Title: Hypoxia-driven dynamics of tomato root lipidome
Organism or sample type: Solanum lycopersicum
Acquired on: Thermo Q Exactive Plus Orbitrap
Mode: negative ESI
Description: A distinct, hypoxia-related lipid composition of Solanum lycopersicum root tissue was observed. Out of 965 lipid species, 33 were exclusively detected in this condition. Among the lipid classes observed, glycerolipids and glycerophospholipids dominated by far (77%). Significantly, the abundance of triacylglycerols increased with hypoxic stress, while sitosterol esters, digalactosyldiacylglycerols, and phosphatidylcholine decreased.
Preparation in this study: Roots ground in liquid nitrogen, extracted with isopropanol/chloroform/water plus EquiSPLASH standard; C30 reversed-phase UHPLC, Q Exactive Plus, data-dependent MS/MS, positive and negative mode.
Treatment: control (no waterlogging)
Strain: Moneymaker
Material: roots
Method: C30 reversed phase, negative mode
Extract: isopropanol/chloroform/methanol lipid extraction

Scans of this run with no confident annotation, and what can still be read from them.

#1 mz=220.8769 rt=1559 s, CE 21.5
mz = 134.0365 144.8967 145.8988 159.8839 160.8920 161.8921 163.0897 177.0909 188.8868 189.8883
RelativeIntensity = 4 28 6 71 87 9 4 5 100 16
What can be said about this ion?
Likely inorganic or metal-containing ion.

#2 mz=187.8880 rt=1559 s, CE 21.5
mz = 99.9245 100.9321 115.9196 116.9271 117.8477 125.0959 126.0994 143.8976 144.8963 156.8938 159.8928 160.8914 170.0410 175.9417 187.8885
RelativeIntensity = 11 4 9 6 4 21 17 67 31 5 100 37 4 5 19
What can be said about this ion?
Likely inorganic or metal-containing ion.

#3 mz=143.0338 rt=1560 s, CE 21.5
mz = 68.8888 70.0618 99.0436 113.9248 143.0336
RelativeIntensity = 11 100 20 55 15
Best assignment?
Likely inorganic or metal-containing ion. A better scan would help confirm this. The spectrum may be mixed.

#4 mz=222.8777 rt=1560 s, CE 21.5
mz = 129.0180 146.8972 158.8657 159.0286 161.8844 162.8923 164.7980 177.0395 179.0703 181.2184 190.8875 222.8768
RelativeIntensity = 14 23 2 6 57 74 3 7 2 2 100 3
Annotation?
Likely inorganic or metal-containing ion.

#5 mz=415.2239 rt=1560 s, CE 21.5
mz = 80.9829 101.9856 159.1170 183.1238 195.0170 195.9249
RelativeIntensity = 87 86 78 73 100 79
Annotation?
Ion formula probably C23H31N2O5-. Another ion of the same compound would help confirm this.
Peak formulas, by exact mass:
- 195.0170: C8H5NO5-•
- 159.1170: C12H15-
- 80.9829: HO5-

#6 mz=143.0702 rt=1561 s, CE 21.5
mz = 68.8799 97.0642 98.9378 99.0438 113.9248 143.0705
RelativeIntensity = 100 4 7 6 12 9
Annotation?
Likely inorganic or metal-containing ion. A better scan would help confirm this. The spectrum may be mixed.

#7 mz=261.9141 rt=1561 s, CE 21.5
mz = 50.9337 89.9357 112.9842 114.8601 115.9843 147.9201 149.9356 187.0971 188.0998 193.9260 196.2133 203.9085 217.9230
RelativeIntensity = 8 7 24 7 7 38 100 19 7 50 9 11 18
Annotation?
Likely inorganic or metal-containing ion.

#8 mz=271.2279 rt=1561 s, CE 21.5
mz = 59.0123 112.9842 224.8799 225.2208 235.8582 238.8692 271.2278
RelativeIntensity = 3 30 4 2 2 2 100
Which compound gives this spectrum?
Ion formula probably C16H31O3-. A better scan would help confirm this. The spectrum may be mixed.
